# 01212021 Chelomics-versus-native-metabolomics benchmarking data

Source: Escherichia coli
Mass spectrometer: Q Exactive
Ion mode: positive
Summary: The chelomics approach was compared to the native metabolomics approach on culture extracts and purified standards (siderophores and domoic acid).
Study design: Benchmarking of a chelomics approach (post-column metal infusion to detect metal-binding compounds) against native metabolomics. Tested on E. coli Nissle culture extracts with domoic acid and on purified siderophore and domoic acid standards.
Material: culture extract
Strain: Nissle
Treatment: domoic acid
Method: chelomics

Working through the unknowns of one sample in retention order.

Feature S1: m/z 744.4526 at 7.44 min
LARGE: [147.081 [C10H11O+]	133.086 [C6H13O3+]	121.065 [C8H9O+]	105.070 [C8H9+]	89.060 [C4H9O2+]	87.044 [C4H7O2+]]
SMALL: [485.308	430.144	399.759	269.155	251.146	225.128 [C16H17O+]	221.139	191.106 [C12H15O2+]	177.112 [C8H17O4+]	175.097	165.092 [C10H13O2+]	149.096 [C10H13O+]	145.065 [C10H9O+]	131.086 [C10H11+]	131.071 [C6H11O3+]	129.069	119.049 [C8H7O+]	93.070	76.091]
What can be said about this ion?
C38H66NO13+; most likely C38H62O13 as [M+NH4]+. No structure assigned. Estimated probability 0.89.

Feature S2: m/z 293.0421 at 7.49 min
LARGE: [293.042 [C13H13N2O2S2+ (precursor)]	222.005 [C10H8NOS2+ loss of C3H5NO]	203.028 [C10H7N2OS+ loss of C3H6OS]	190.032 [C10H8NOS+]	178.032 [C9H8NOS+]	128.017 [C5H6NOS+]]
SMALL: [276.016	275.212	275.031 [C13H11N2OS2+ loss of H2O]	265.047	261.014	259.054	231.060	191.040	180.048 [C9H10NOS+]	179.040 [C9H9NOS+•]	174.005 [C6H8NOS2+]	163.021	141.978	140.016 [C6H6NOS+]	137.006 [C7H5OS+]	128.983	127.009	120.045 [C7H6NO+]	112.022 [C5H6NS+]	110.060	100.022	91.021 [C3H7OS+]]
Best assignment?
C13H13N2O2S2+; most likely C13H12N2O2S2 as [M+H]+. No structure assigned. Estimated probability 0.85.
Structure candidates for C13H12N2O2S2 [M+H]+, most likely first: O=CC1=CSC(C2CSC(c3ccccc3O)=N2)N1 (in silico) 15% | something else 85%

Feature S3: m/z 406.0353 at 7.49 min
LARGE: [406.035 [C17H16N3O3S3+ (precursor)]	362.045 [C16H16N3OS3+ loss of CO2]	304.987 [C13H9N2OS3+]	286.998 [C10H11N2O2S3+]	259.000 [C12H7N2OS2+]	240.992 [C9H9N2S3+]	185.950	178.032 [C9H8NOS+]]
SMALL: [328.057 [C16H14N3OS2+ loss of CH2O2S]	288.026 [C13H10N3OS2+]	243.008 [C9H11N2S3+]	209.020	168.989 [C6H5N2S2+]]
What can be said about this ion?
C17H16N3O3S3+; most likely C17H15N3O3S3 as [M+H]+. No structure assigned. Estimated probability 0.74.
Structure candidates for C17H15N3O3S3 [M+H]+, most likely first: CC1(C(=O)O)CSC(c2csc(C3CSC(c4ccccc4O)=N3)n2)=N1 (in silico) 22% | something else 78%

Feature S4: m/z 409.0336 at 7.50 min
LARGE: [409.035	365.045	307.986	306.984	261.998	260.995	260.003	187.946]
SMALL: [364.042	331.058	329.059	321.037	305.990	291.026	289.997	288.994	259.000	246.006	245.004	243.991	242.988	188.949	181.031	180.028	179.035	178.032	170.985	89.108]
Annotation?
Reads as iron adduct ion (FeC9H23NO11S+). Estimated probability 0.64.

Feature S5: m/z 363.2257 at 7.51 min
LARGE: [363.225 [C18H32N2NaO4+ (precursor)]	155.043 [C4H8N2NaO3+]]
SMALL: [346.199 [C18H29NNaO4+ loss of NH3]	321.864	316.864	312.380	312.239	312.209	305.991	260.004	138.016 [C4H5NNaO3+]	94.006	89.050]
Best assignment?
C18H32N2NaO4+; most likely C18H32N2O4 as [M+Na]+. No structure assigned. Another ion of the same compound would help confirm this. Estimated probability 0.86.

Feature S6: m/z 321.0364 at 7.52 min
LARGE: [321.036 [C14H13N2O3S2+ (precursor)]	261.015 [C12H9N2OS2+ loss of C2H4O2]	203.027 [C10H7N2OS+]]
SMALL: [141.978 [C5H4NS2+]	119.016 [C4H7O2S+]	86.990 [C3H3OS+]]
Annotation?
[M+H]+ of C14H12N2O3S2; best candidate, uncertain: COC(=O)C1CSC(c2csc(-c3ccccc3O)n2)=N1. Estimated probability 0.51.
Structure candidates for C14H12N2O3S2 [M+H]+, most likely first: COC(=O)C1CSC(c2csc(-c3ccccc3O)n2)=N1 51% | COC(=O)C1CSC(C=Cc2nc3ccc(O)cc3s2)=N1 5% | something else 44%

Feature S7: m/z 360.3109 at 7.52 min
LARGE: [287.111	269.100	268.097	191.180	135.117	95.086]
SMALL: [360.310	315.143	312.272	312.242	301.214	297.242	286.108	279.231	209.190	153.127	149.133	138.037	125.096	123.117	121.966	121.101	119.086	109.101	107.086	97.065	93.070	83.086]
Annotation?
Low-mass fragments fit 153.127 C10H17O+, 149.133 C11H17+, 135.117 C10H15+, 121.101 C9H13+, 109.101 C8H13+, 107.086 C8H11+, 95.086 C7H11+, 93.070 C7H9+, 83.086 C6H11+.

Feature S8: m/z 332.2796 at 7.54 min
LARGE: [191.180	153.128 [C10H17O+]	135.117 [C10H15+]	109.101 [C8H13+]	107.086 [C8H11+]	95.086 [C7H11+]]
SMALL: [312.265	312.234	312.205	312.173	261.016	209.190	151.147	149.132 [C11H17+]	125.096 [C8H13O+]	124.096	123.117	121.101 [C9H13+]	119.086 [C9H11+]	117.948	107.070	97.102	97.065 [C6H9O+]	93.070 [C7H9+]	91.054	83.086 [C6H11+]	81.070	78.059]
Annotation?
C18H38NO4+; most likely C18H34O4 as [M+NH4]+. No structure assigned. Estimated probability 0.89.
Structure candidates for C18H34O4 [M+NH4]+, most likely first: CC(C)CC(C)(C#CC(C)(CC(C)C)OCCO)OCCO 29% | something else 71%

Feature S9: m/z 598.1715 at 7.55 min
LARGE: [598.172 [C26H36N3O7S3+ (precursor)]	395.110 [C18H23N2O4S2+]	204.069 [C8H14NO3S+]]
SMALL: [580.163 [C26H34N3O6S3+ loss of H2O]	554.183 [C25H36N3O5S3+ loss of CO2]	528.129 [C22H30N3O6S3+ loss of C4H6O]	434.161 [C18H32N3O3S3+]	427.082 [C18H23N2O4S3+]	393.094 [C18H21N2O4S2+]	349.105 [C17H21N2O2S2+]	273.072	258.062	242.084 [C11H16NO3S+]	229.083	212.057 [C10H14NS2+]	208.043 [C10H10NO2S+]	200.074 [C9H14NO2S+]	175.063	174.055 [C10H8NO2+]	172.097 [C8H14NO3+]	158.063 [C7H12NOS+]	142.068 [C7H12NS+]	140.053 [C7H10NS+]	135.011 [C4H7O3S+]	126.091 [C7H12NO+]	121.029 [C7H5O2+]	100.021 [C4H6NS+]	88.022 [C3H6NS+]]
Annotation?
Best ion formula, uncertain: C26H36N3O7S3+. Estimated probability 0.64.

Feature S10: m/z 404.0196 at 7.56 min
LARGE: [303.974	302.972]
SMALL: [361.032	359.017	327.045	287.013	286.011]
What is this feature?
Best ion formula, uncertain: C17H14N3O3S3+. A better scan would help confirm this.

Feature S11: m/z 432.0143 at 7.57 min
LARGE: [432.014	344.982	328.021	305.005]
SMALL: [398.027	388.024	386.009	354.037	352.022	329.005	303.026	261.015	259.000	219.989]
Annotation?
Ranked ion formulas (unconfirmed): C17H10N3O9S+, score 0.69. Under C17H10N3O9S+: peaks explained: 388.024 C16H10N3O7S+, 303.026 C13H7N2O7+. Precursor loses H2S to 398.027.

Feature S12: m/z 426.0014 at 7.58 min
LARGE: [426.001 [C17H13N3NaO3S3+ (precursor)]	382.012 [C16H13N3NaOS3+ loss of CO2]]
SMALL: [340.985	312.215	167.056	149.045]
What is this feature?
Best ion formula, uncertain: C17H13N3NaO3S3+. Another ion of the same compound would help confirm this. Estimated probability 0.71.

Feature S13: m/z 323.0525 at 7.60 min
LARGE: [323.053 [C14H15N2O3S2+ (precursor)]	190.032 [C10H8NOS+]	180.048 [C9H10NOS+]	158.027 [C6H8NO2S+]	144.012 [C5H6NO2S+]	137.006 [C7H5OS+]]
SMALL: [291.027 [C13H11N2O2S2+ loss of CH4O]	289.065 [C14H13N2O3S+ loss of H2S]	263.031 [C12H11N2OS2+ loss of C2H4O2]	257.038	229.044 [C12H9N2OS+ loss of C2H6O2S]	222.004 [C10H8NOS2+]	205.043 [C10H9N2OS+]	204.015 [C7H10NO2S2+]	203.995	191.040	189.999 [C6H8NO2S2+]	189.980	179.040	178.032 [C9H8NOS+]	171.989	163.022 [C9H7OS+]	143.994 [C5H6NS2+]	129.996 [C4H4NO2S+]	126.001	120.045 [C7H6NO+]	111.985 [C4H2NOS+]	98.006 [C4H4NS+]]
Which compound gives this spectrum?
C14H15N2O3S2+; most likely C14H14N2O3S2 as [M+H]+. No structure assigned. Estimated probability 0.88.

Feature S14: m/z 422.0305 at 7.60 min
LARGE: [422.031 [C17H16N3O4S3+ (precursor)]	404.020 [C17H14N3O3S3+ loss of H2O]	358.014 [C16H12N3OS3+ loss of CH2O2 + H2O]	305.005 [C13H9N2O3S2+]	302.972 [C13H7N2OS3+]]
SMALL: [376.024 [C16H14N3O2S3+ loss of CH2O2]	360.030 [C16H14N3OS3+ loss of CH2O3]	358.997	324.186	304.022 [C13H10N3O2S2+]	286.010	259.000 [C12H7N2OS2+]	219.990	90.037 [C3H8NS+]]
Best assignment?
Best ion formula, uncertain: C17H16N3O4S3+. Estimated probability 0.69.

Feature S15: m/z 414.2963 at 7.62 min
LARGE: [325.249 [C18H33N2O3+ loss of C3H7NO2]	87.055 [C3H7N2O+]]
SMALL: [372.940	351.264 [C20H35N2O3+ loss of CH5NO2]	297.254 [C17H33N2O2+]	233.078	228.232 [C14H30NO+]	211.206 [C14H27O+]	204.098	187.071 [C7H11N2O4+]	172.060	170.045 [C7H8NO4+]	169.061	158.093	143.082 [C6H11N2O2+]	141.066 [C6H9N2O2+]	124.039	123.117 [C9H15+]	115.051 [C4H7N2O2+]	113.071 [C5H9N2O+]	111.117	109.102 [C8H13+]	97.101	96.045 [C5H6NO+]	95.086 [C7H11+]	85.101 [C6H13+]	83.086	81.070 [C6H9+]]
What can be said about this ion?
C21H40N3O5+; most likely C21H39N3O5 as [M+H]+. No structure assigned. Estimated probability 0.82.

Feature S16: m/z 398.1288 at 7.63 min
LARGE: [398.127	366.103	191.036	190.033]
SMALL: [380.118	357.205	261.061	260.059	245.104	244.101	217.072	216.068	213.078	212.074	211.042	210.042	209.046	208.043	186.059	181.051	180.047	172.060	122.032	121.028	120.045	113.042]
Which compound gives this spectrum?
Precursor loses H2O to 380.118, CH4O to 366.103.

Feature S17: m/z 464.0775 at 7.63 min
LARGE: [464.077 [C20H22N3O4S3+ (precursor)]	285.037	258.026 [C10H12NO3S2+]	207.059 [C10H11N2OS+]	190.032 [C10H8NOS+]	178.032 [C9H8NOS+]]
SMALL: [375.942	312.255	312.225	312.195	287.053	253.064 [C11H13N2O3S+]	239.031 [C10H11N2OS2+]	230.030 [C9H12NO2S2+]	226.054	214.036 [C9H12NOS2+]	212.020 [C9H10NOS2+]	180.048 [C9H10NOS+]	173.071	167.027 [C7H7N2OS+]	161.071 [C9H9N2O+]]
Best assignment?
C20H22N3O4S3+; most likely C20H21N3O4S3 as [M+H]+. No structure assigned. Estimated probability 0.82.

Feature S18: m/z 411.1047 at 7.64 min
LARGE: [411.105 [C18H23N2O5S2+ (precursor)]	218.085 [C9H16NO3S+]	138.055 [C7H8NO2+]	134.027 [C4H8NO2S+]	121.028 [C7H5O2+]	117.001 [C4H5O2S+]	83.049 [C5H7O+]]
SMALL: [291.083 [C11H19N2O3S2+]	278.085 [C14H16NO3S+]	274.057 [C11H16NO3S2+]	250.090 [C13H16NO2S+]	235.021	228.051 [C10H14NOS2+]	216.069 [C9H14NO3S+]	204.102 [C12H14NO2+]	200.074 [C9H14NO2S+]	192.015 [C6H10NO2S2+]	170.993	162.022 [C5H8NO3S+]	146.009	136.043 [C4H10NO2S+]	113.042 [C6H9S+]	102.055	90.037	88.022	85.011	84.081 [C5H10N+]	79.055 [C6H7+]]
What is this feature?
Best ion formula, uncertain: C18H23N2O5S2+. Estimated probability 0.59.

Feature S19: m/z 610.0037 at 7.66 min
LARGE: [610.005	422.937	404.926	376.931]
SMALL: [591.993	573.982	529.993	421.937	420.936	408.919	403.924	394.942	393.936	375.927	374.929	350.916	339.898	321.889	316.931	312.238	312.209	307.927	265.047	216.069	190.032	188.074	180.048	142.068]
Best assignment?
Likely inorganic or metal-containing ion. Estimated probability 0.80.
